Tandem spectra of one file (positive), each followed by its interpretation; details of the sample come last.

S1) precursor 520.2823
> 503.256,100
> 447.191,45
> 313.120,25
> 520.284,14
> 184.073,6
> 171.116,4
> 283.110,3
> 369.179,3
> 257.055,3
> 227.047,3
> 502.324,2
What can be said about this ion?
Losses from the precursor: NH3 to 503.256. Candidate ion formulas, none certain: C30H38N3O5+ (91% of fragment height). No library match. RT 2.0 min.

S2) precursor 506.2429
> 377.091,100 <C15H23O7P2+ (C8H19N lost)>
> 489.215,85 <C23H39O7P2+ (NH3 lost)>
> 433.153,81 <C19H31O7P2+ (C4H11N lost)>
> 321.029,37 <C11H15O7P2+ (C12H27N lost)>
> 506.243,23 <C23H42NO7P2+ precursor>
> 147.020,9 <C5H8O3P+>
> 335.177,7 <C19H28O3P+ (C4H14NO4P lost)>
> 279.112,5 <C8H25O6P2+>
> 223.051,3
> 271.205,3
> 175.016,2
> 241.062,2
Annotation?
C23H42NO7P2+; most likely C23H38O7P2 as [M+NH4]+. No structure assigned. RT 2.0 min.
Chance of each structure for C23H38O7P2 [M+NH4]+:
CC(C)(C)c1cc(C(C)(C)C)c(OP2OCC3(CO2)COP(=O)(O)OC3)c(C(C)(C)C)c1 (in silico) 18%
other 82%

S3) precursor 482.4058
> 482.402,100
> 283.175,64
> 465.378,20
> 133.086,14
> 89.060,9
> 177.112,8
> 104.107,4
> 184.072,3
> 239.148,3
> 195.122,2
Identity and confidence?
Low-mass fragments fit 104.107 C5H14NO+, 89.060 C4H9O2+. Formula: undetermined. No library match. RT 2.0 min.

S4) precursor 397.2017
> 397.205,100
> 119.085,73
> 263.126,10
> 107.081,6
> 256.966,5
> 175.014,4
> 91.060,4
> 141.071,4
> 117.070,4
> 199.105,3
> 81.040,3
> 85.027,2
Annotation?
Low-mass fragments fit 141.071 C11H9+, 119.085 C9H11+, 107.081 C3H11N2O2+. Formula: undetermined. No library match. RT 2.0 min.

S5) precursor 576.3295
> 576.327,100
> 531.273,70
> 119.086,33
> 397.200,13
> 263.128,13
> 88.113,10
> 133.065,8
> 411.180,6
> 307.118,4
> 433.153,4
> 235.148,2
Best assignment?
Losses from the precursor: C2H7N to 531.273. Low-mass fragments fit 119.086 C9H11+. Candidate ion formulas, none certain: C35H46NO6+ (89% of fragment height). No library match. RT 2.0 min.

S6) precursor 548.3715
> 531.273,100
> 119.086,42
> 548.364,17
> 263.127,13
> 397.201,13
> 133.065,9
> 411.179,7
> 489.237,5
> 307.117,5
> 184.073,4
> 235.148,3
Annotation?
The ion is C28H55NO7P+. RT 2.0 min.

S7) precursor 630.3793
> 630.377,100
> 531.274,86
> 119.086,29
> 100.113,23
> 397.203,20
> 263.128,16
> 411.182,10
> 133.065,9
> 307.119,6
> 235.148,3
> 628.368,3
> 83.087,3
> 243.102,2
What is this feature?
Low-mass fragments fit 119.086 C9H11+, 100.113 C6H14N+. Candidate ion formulas, none certain: C39H52NO6+ (97% of fragment height). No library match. RT 2.1 min.

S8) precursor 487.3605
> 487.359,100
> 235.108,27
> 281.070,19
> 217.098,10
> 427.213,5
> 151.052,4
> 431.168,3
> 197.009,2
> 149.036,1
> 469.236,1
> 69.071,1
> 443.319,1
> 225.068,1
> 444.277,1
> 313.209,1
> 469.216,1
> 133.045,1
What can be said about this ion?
The ion is C25H52NaO7+. This ion alone may not settle the call. RT 2.1 min.

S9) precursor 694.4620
> 694.466,100 <C35H69NO10P+ precursor>
> 184.074,21 <C5H15NO4P+>
> 579.535,10
> 164.119,1
> 100.113,1
> 634.443,1 <C33H65NO8P+ (C2H4O2 lost)>
> 163.125,1
> 577.486,1
> 595.197,1
What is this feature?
Ion formula probably C35H69NO10P+. RT 2.1 min.

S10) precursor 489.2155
> 377.091,100 <C15H23O7P2+ (C8H16 lost)>
> 433.153,78 <C19H31O7P2+ (C4H8 lost)>
> 489.216,56 <C23H39O7P2+ precursor>
> 321.029,42 <C11H15O7P2+ (C12H24 lost)>
> 147.020,15 <C5H8O3P+>
> 175.016,5 <C6H8O4P+>
> 244.997,3
> 279.118,3
> 165.032,3
What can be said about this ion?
Ion formula probably C23H39O7P2+. This ion alone may not settle the call. RT 2.0 min.

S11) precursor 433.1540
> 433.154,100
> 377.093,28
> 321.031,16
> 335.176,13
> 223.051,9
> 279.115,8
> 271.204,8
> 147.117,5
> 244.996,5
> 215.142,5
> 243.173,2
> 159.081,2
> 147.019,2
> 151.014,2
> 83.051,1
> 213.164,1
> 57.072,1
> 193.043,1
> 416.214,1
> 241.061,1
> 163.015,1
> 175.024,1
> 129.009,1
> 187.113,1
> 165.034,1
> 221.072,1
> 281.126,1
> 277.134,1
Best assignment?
Losses from the precursor: C4H8 to 377.093. Low-mass fragments fit 147.117 C11H15+. Formula: undetermined. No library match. RT 2.0 min.

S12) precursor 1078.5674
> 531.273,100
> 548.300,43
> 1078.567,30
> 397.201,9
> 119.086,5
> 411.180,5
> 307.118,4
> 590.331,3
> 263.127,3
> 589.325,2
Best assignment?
Ion formula probably C66H80NO12+. This ion alone may not settle the call. Some main peaks are unassigned, so the spectrum may be mixed. RT 2.1 min.

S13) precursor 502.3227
> 502.327,100 <C24H50NNaO6P+ precursor>
> 443.255,40 <C21H41NaO6P+ (C3H9N lost)>
> 459.251,15
> 485.292,3
> 441.238,3
> 88.076,3 <C4H10NO+>
> 119.087,2
> 104.108,2
> 100.114,2
> 399.248,1
> 133.100,1
> 88.114,1
Identity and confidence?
Ion formula probably C24H50NNaO6P+. A better scan would help confirm this. RT 1.9 min.
Chance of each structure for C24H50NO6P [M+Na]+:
CCCCCCCCCCCCCCCC(=O)OCCCOP(=O)([O-])OCC[N+](C)(C)C 11%
CCCCCCCCCCCCCCCCOCC(=O)COP(=O)([O-])OCC[N+](C)(C)C 3%
other 86%

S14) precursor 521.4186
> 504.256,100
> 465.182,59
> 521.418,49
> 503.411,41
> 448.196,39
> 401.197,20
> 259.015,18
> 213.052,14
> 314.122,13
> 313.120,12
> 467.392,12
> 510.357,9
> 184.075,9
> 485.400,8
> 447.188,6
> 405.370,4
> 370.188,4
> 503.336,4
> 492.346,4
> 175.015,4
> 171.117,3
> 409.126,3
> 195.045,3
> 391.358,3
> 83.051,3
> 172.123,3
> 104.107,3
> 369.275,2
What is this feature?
Ion formula probably C32H57O5+. Some main peaks are unassigned, so the spectrum may be mixed. RT 1.9 min.

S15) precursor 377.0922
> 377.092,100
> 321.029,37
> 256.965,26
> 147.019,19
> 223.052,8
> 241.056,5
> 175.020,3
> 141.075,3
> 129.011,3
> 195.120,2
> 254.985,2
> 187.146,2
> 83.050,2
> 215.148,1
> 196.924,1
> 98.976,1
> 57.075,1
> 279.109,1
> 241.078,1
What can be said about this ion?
Reads as iron adduct ion (FeC17H23NO5+). RT 2.1 min.

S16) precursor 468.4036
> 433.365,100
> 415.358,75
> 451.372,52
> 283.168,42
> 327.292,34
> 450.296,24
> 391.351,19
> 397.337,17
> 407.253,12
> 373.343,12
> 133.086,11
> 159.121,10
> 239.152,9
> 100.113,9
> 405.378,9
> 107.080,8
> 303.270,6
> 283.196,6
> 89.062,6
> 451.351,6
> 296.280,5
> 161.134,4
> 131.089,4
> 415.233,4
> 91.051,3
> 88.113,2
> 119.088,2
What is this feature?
Ion formula probably C28H54NO4+. A better scan would help confirm this. RT 2.1 min.

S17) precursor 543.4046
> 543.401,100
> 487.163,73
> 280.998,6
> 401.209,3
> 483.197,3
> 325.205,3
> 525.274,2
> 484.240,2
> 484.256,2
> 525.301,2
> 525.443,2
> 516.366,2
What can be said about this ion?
Ion formula probably C32H56NaO5+. This ion alone may not settle the call. RT 1.9 min.

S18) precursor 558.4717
> 281.248,100 <C18H33O2+>
> 523.436,64 <C32H59O5+ (H2O + NH3 lost)>
> 505.424,55 <C32H57O4+ (2 H2O + NH3 lost)>
> 317.269,48 <C18H37O4+>
> 558.470,44 <C32H64NO6+ precursor>
> 541.450,36 <C32H61O6+ (NH3 lost)>
> 417.300,27
> 299.259,20 <C18H35O3+>
> 263.236,17 <C18H31O+>
> 225.188,15
> 261.209,13 <C17H27NO+•>
> 207.175,11 <C14H23O+>
> 245.232,10
> 175.148,5 <C13H19+>
> 487.414,5 <C32H55O3+ (H9NO3 lost)>
> 372.229,4
> 197.188,4
> 498.222,4
> 123.118,4
> 189.162,4
> 540.318,4
> 469.398,4
> 243.195,3
> 179.182,3
> 95.084,3
> 223.163,3
> 119.085,3
> 442.169,3
Best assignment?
Ion formula probably C32H64NO6+. RT 1.9 min.

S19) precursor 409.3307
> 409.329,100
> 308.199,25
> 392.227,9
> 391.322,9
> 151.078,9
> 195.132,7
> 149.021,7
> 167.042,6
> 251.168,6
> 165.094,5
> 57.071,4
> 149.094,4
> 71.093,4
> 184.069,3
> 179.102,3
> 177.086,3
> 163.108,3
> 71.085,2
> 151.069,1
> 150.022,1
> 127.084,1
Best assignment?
Ion formula probably C25H45O4+. A better scan would help confirm this. RT 1.9 min.

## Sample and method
Sample origin: Homo sapiens
Run details: treatment: rest; material: plasma; clinical group: scleroderma, low risk of PAH; method: reversed-phase LC-MS, positive mode, QTOF
Project: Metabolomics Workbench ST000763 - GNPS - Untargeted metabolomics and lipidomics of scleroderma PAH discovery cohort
